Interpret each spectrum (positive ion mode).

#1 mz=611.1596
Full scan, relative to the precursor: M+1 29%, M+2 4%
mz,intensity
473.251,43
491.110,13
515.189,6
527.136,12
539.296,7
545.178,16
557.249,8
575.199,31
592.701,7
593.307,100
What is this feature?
Ion formula probably C27H31O16+. A better scan would help confirm this. Some main peaks are unassigned, so the spectrum may be mixed. It comes off at 2109 s. Energy setting: 35.

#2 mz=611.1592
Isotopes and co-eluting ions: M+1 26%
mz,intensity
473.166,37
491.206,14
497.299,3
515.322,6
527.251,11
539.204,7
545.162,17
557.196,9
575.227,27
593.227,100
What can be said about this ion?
Ion formula probably C27H31O16+. A better scan would help confirm this. Some main peaks are unassigned, so the spectrum may be mixed. It comes off at 2101 s. Energy setting: 35.

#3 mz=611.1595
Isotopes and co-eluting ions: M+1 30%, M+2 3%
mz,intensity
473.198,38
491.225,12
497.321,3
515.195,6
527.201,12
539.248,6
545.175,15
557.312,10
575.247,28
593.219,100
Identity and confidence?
Ion formula probably C27H31O16+. A better scan would help confirm this. Some main peaks are unassigned, so the spectrum may be mixed. It comes off at 2106 s. Energy setting: 35.

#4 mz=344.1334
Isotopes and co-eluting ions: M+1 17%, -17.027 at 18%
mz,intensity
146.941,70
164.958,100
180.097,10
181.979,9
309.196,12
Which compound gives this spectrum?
Ion formula C15H22NO8+; adduct and structure open. A better scan would help confirm this. Some main peaks are unassigned, so the spectrum may be mixed. It comes off at 2156 s. Energy setting: 35.

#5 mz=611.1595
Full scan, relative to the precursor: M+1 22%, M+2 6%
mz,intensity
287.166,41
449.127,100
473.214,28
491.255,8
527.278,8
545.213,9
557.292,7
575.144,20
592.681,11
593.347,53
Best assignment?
Ion formula probably C27H31O16+. A better scan would help confirm this. It comes off at 2116 s. Energy setting: 35.

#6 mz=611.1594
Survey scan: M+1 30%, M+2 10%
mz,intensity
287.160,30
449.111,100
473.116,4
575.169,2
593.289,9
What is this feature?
Ion formula probably C27H31O16+. A better scan would help confirm this. It comes off at 2126 s. Energy setting: 35.

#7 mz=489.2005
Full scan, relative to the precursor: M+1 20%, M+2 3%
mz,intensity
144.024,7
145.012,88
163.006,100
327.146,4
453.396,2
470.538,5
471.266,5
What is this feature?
Ranked ion formulas (unconfirmed): C20H33N4O8S+, score 0.09. It comes off at 2155 s. Energy setting: 35.

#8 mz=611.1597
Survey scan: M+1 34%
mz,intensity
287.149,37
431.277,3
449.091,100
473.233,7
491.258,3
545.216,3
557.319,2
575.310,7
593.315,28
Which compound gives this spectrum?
Ion formula probably C27H31O16+. Estimated probability 0.71. It comes off at 2119 s. Energy setting: 35.
Assigned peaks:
287.149 C14H23O6+
449.091 C17H21O14+

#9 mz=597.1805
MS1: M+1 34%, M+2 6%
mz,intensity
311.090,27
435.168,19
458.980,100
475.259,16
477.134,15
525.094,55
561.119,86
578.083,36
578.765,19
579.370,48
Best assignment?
Ion formula C27H33O15+; adduct and structure open. A better scan would help confirm this. Some main peaks are unassigned, so the spectrum may be mixed. It comes off at 2133 s. Energy setting: 35.

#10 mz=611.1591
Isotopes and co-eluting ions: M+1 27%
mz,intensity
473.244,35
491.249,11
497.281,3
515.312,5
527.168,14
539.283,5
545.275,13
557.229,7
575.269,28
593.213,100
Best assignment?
Ion formula probably C27H31O16+. A better scan would help confirm this. Some main peaks are unassigned, so the spectrum may be mixed. It comes off at 2105 s. Energy setting: 35.

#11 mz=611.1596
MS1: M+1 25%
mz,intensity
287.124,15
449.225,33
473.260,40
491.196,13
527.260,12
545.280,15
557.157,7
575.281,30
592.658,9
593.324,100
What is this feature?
Ion formula probably C27H31O16+. Some main peaks are unassigned, so the spectrum may be mixed. It comes off at 2111 s. Energy setting: 35.

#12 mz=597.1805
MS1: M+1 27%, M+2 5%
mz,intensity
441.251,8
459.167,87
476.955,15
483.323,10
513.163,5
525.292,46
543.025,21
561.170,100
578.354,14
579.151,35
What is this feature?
Ion formula probably C27H33O15+. Some main peaks are unassigned, so the spectrum may be mixed. It comes off at 2113 s. Energy setting: 35.

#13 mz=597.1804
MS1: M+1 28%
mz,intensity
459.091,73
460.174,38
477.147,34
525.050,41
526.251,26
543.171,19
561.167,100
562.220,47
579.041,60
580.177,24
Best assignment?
Ion formula C27H33O15+; adduct and structure open. A better scan would help confirm this. Some main peaks are unassigned, so the spectrum may be mixed. It comes off at 2128 s. Energy setting: 35.

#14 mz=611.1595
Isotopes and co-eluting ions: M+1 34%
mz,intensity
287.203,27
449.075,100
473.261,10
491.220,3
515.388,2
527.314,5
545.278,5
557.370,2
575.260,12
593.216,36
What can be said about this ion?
Ion formula probably C27H31O16+. A better scan would help confirm this. It comes off at 2118 s. Energy setting: 35.

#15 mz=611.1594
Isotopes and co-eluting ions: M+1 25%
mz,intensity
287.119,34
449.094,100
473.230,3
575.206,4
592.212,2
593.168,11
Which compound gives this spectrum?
Ion formula probably C27H31O16+. A better scan would help confirm this. Estimated probability 0.70. It comes off at 2123 s. Energy setting: 35.
Assigned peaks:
449.094 C17H21O14+

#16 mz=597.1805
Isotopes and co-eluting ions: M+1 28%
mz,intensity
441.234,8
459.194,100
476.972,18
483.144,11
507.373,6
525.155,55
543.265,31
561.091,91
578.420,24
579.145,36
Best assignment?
Ion formula probably C27H33O15+. A better scan would help confirm this. Some main peaks are unassigned, so the spectrum may be mixed. It comes off at 2109 s. Energy setting: 35.

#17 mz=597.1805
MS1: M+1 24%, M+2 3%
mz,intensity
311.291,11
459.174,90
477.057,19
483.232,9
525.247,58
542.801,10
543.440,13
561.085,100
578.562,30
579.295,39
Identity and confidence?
Ion formula C27H33O15+; adduct and structure open. A better scan would help confirm this. Some main peaks are unassigned, so the spectrum may be mixed. It comes off at 2129 s. Energy setting: 35.

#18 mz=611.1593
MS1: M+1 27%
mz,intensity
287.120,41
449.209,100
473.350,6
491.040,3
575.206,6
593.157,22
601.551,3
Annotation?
Ion formula probably C27H31O16+. A better scan would help confirm this. Some main peaks are unassigned, so the spectrum may be mixed. It comes off at 2122 s. Energy setting: 35.

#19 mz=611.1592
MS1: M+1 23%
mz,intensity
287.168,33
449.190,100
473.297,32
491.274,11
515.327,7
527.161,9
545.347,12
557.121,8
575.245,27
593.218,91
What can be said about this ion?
Ion formula probably C27H31O16+. A better scan would help confirm this. Some main peaks are unassigned, so the spectrum may be mixed. It comes off at 2114 s. Energy setting: 35.

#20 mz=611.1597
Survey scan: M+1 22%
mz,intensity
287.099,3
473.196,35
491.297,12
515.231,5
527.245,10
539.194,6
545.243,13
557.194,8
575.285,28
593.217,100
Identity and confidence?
Ion formula probably C27H31O16+. A better scan would help confirm this. Some main peaks are unassigned, so the spectrum may be mixed. It comes off at 2099 s. Energy setting: 35.

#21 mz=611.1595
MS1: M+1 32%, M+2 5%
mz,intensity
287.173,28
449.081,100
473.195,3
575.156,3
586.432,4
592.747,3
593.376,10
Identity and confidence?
Ion formula probably C27H31O16+. A better scan would help confirm this. Some main peaks are unassigned, so the spectrum may be mixed. It comes off at 2127 s. Energy setting: 35.

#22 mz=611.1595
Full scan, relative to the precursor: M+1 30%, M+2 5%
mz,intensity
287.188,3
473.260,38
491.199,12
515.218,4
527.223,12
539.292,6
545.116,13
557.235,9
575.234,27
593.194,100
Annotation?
Ion formula probably C27H31O16+. A better scan would help confirm this. Some main peaks are unassigned, so the spectrum may be mixed. It comes off at 2098 s. Energy setting: 35.

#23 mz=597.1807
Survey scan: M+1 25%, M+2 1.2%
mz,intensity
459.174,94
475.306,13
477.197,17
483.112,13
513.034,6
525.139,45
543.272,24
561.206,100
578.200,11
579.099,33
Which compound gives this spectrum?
Ion formula probably C27H33O15+. A better scan would help confirm this. Some main peaks are unassigned, so the spectrum may be mixed. It comes off at 2119 s. Energy setting: 35.

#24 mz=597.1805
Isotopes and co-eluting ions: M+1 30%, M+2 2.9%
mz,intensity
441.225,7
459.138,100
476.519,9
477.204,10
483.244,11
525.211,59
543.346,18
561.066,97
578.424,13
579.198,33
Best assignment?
Ion formula probably C27H33O15+. A better scan would help confirm this. Some main peaks are unassigned, so the spectrum may be mixed. It comes off at 2111 s. Energy setting: 35.

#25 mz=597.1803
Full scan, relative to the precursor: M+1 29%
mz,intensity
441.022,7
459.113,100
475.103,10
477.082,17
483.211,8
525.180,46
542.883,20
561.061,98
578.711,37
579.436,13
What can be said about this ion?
Ion formula probably C27H33O15+. Some main peaks are unassigned, so the spectrum may be mixed. It comes off at 2115 s. Energy setting: 35.

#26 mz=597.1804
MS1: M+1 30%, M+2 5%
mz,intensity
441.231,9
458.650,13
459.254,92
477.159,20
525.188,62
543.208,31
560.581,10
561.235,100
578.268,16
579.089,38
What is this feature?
Ion formula C27H33O15+; adduct and structure open. A better scan would help confirm this. Some main peaks are unassigned, so the spectrum may be mixed. It comes off at 2125 s. Energy setting: 35.

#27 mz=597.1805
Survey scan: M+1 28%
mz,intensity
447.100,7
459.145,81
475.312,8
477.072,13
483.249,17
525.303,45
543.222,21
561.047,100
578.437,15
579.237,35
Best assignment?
Ion formula C27H33O15+; adduct and structure open. A better scan would help confirm this. Some main peaks are unassigned, so the spectrum may be mixed. It comes off at 2121 s. Energy setting: 35.

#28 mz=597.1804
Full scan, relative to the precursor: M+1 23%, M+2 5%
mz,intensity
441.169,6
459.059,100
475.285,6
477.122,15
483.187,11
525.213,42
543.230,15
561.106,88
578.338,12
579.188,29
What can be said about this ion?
Ion formula C27H33O15+; adduct and structure open. A better scan would help confirm this. Some main peaks are unassigned, so the spectrum may be mixed. It comes off at 2123 s. Energy setting: 35.

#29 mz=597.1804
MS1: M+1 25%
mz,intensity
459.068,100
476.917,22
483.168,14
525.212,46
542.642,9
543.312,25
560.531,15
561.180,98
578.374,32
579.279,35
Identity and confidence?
Ion formula probably C27H33O15+. A better scan would help confirm this. Some main peaks are unassigned, so the spectrum may be mixed. It comes off at 2117 s. Energy setting: 35.

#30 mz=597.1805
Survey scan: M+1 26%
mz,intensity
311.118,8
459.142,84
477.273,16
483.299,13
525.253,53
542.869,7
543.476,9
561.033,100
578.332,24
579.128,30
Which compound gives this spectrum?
Ion formula C27H33O15+; adduct and structure open. A better scan would help confirm this. Some main peaks are unassigned, so the spectrum may be mixed. It comes off at 2131 s. Energy setting: 35.

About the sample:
Listed for the study as a whole: Petroselinum crispum, blank sample
Acquired on: LTQ-FT (Thermo Fisher Scientific)
This injection: tissue: shoot; cultivar: Paramount; organism: Petroselinum crispum
Data set: LC-MS analysis of parsley
